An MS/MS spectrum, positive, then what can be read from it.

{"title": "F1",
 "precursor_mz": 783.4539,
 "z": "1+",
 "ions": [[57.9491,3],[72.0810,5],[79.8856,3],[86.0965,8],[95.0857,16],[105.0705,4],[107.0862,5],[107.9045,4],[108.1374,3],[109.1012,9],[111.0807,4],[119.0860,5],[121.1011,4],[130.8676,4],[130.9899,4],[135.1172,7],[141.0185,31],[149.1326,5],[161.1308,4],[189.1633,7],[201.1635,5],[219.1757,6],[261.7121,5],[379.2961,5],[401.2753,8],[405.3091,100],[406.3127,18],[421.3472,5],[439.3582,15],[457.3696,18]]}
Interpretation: Best ion formula, uncertain: C41H67O14+. A better scan would help confirm this. Much of the strong signal is not assigned to this ion. RT = 4.0 min

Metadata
Organism: Mus musculus
Acquired on: Q Exactive
Study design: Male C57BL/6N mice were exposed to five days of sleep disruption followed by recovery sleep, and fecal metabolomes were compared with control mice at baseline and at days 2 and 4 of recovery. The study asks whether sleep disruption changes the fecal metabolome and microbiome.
Method: C18 UHPLC, Q Exactive, positive mode
Material: feces
Strain: C57BL/6N
Title: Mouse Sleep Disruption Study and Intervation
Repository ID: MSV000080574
